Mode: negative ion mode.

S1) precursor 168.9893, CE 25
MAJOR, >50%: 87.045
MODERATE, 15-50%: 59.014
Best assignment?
No confident match or formula. Eluted at 717 s.

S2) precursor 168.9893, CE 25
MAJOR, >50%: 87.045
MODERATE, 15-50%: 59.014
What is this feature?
Not annotated. Eluted at 720 s.

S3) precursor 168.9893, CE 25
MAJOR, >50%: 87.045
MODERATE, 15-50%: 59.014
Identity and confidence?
Unknown. Eluted at 718 s.

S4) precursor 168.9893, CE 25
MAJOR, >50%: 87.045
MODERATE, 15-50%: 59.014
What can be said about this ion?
No annotation. Eluted at 716 s.

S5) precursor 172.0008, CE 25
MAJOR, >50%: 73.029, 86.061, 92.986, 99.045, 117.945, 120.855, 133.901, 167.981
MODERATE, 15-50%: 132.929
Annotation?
Reads as inorganic or metal-containing ion. Estimated probability 0.65. Eluted at 718 s.

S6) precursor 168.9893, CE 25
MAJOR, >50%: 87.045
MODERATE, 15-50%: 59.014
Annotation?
Not annotated. Eluted at 716 s.

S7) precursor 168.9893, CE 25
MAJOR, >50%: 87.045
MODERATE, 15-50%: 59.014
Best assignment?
No annotation. Eluted at 718 s.

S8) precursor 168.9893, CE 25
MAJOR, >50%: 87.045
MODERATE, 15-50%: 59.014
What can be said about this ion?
No annotation. Eluted at 721 s.

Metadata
Source: Mus musculus
Instrument: Thermo Scientific Orbitrap Fusion
Time: 2 days
Treatment: 5% glycerol in drinking water
Material: liver
Method: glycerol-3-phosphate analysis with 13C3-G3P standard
Genotype: wild type
This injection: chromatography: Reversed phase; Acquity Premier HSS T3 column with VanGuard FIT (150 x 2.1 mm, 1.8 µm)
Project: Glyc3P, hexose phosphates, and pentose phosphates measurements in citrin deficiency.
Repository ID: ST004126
